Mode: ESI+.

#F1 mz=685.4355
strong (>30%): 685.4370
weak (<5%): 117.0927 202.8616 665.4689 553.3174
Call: Best ion formula, uncertain: C42H63NaO4P+. Another ion of the same compound would help confirm this. It comes off at 706 s.

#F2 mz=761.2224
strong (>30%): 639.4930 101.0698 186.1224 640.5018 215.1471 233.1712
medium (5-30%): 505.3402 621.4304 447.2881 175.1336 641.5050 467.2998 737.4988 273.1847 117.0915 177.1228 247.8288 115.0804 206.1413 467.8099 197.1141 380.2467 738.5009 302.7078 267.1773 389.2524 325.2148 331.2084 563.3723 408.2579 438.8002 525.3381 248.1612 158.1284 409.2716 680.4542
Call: By mass alone: 117.0915 C6H13O2+, 101.0698 C4H9N2O+. It comes off at 704 s.

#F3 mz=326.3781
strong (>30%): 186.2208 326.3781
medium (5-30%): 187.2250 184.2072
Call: Likely Didecyl-dimethylammonium, CCCCCCCCCC[N+](C)(C)CCCCCCCCCC or a close isomer (C22H48N, [M]+). Likely class: Organonitrogen compounds. A better scan would help confirm this. Estimated probability 0.78. It comes off at 741 s.
Peak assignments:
  326.3781: C22H48N+ precursor
  186.2208: C12H28N+ (loss of C10H20)
Candidates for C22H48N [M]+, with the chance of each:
  Didecyl-dimethylammonium, CCCCCCCCCC[N+](C)(C)CCCCCCCCCC, p=0.35
  other, p=0.65

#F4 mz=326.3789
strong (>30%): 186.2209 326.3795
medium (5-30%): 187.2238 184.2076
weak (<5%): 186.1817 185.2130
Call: [M]+ of C22H48N; a weak lead is Didecyl-dimethylammonium, CCCCCCCCCC[N+](C)(C)CCCCCCCCCC or something close to it. Likely class: Organonitrogen compounds. A better scan would help confirm this. Estimated probability 0.65. It comes off at 772 s.
Peak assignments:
  326.3795: C22H48N+ precursor
  186.2209: C12H28N+ (loss of C10H20)
Candidates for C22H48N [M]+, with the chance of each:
  Didecyl-dimethylammonium, CCCCCCCCCC[N+](C)(C)CCCCCCCCCC, p=0.65
  other, p=0.35

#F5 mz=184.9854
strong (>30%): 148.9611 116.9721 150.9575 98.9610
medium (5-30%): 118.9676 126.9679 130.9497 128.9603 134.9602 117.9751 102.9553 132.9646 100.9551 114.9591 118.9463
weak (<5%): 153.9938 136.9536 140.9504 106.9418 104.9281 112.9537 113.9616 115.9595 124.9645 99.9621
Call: Likely inorganic or metal-containing ion. Estimated probability 0.80. It comes off at 819 s.

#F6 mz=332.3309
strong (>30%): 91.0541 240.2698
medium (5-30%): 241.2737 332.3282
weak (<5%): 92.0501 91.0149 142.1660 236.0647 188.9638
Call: Likely Benzyl-dimethyl-tetradecylammonium, CCCCCCCCCCCCCC[N+](C)(C)Cc1ccccc1 or a close isomer (C23H42N, [M]+). A better scan would help confirm this. Estimated probability 0.78. It comes off at 656 s.
Peak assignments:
  332.3282: C23H42N+ precursor
  92.0501: C6H6N+
  91.0541: C7H7+
Candidates, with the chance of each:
  Benzyl-dimethyl-tetradecylammonium, CCCCCCCCCCCCCC[N+](C)(C)Cc1ccccc1 as [M]+, p=0.44
  Piptamine(antibiotic), CCCCCCCCCCCCCCCN(C)Cc1ccccc1 as [M+H]+, p=0.06
  N-benzylhexadecan-1-amine, CCCCCCCCCCCCCCCCNCc1ccccc1 as [M+H]+, p=0.05
  other, p=0.45

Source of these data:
Organism: Mus musculus
Acquired on: maXis
Preparation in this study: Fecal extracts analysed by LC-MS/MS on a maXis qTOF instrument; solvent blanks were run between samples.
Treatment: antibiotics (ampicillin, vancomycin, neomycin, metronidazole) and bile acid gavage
Method: maXis qTOF, LC-MS/MS
Time: 24 hours
Material: feces
Data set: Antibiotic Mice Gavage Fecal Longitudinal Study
Keywords: Bile Acids, Gavage Mice, Fecal Longitudinal
